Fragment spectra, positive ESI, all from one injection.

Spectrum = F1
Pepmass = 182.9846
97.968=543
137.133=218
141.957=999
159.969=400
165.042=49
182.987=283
Probably not a sample metabolite as such: iron adduct ion, FeC5H7N2O2+. (p = 0.70). Retention 5.1 min.

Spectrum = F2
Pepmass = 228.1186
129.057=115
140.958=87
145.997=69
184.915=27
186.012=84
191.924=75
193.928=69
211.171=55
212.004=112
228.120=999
The ion is C9H19NNaO4+. This ion alone may not settle the call. Retention 5.1 min.

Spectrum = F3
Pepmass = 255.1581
109.102=66 (C8H13+)
111.081=70 (C7H11O+)
130.087=93
137.096=58 (C9H13O+)
151.148=157 (C11H19+)
153.094=62
167.143=59 (C11H19O+ loss of C3H4O3)
176.161=80
194.923=60
195.139=999 (C12H19O2+ loss of C2H4O2)
196.140=220
215.922=58
239.158=61
255.157=579 (precursor)
C14H23O4+; most likely C14H22O4 as [M+H]+. No structure assigned. This scan alone may not settle the call. (p = 0.73). Retention 4.5 min.

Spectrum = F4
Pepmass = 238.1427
123.118=22 (C9H15+)
136.118=18
137.096=31 (C9H13O+)
178.122=281 (C11H16NO+ loss of C2H4O2)
179.126=14
181.195=26
202.971=10
209.173=20
222.007=26
238.145=999 (precursor)
C13H20NO3+; most likely C13H19NO3 as [M+H]+. No structure assigned. (p = 0.74). Retention 4.5 min.

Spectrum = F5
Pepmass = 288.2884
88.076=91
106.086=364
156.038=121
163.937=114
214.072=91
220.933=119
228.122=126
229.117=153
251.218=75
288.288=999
Tentative composition C17H38NO2+. Retention 4.7 min.

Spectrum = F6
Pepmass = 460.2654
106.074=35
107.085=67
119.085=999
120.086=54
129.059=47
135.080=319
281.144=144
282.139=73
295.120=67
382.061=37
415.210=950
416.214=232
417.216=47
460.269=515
Neutral losses: C2H7N to 415.210. No confident formula. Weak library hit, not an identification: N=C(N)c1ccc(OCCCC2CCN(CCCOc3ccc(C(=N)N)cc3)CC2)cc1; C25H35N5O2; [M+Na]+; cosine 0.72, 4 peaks. Retention 5.2 min.

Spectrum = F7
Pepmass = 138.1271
82.066=130 (C5H8N+ loss of C4H8)
95.082=54
120.044=87
121.100=251 (C9H13+ loss of NH3)
138.128=999 (precursor)
C9H16N+; most likely C9H15N as [M+H]+. No structure assigned. (p = 0.72). Retention 4.7 min.
Ranked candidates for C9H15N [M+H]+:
nona-3,5,7-trien-2-amine, CC=CC=CC=CC(C)N 28%
2,3,6-trimethylcyclohexa-1,5-dien-1-amine, CC1=CCC(C)C(C)=C1N 10%
nona-1,3,5-trien-1-amine, CCCC=CC=CC=CN 6%
something else 56%

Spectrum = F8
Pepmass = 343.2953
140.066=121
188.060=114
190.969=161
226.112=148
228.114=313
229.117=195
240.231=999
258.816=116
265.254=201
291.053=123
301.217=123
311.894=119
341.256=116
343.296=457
Tentative composition C19H39N2O3+. Retention 4.6 min.

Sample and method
Acquired on: maXis
Run details: run type: blank
Project: skin swabs
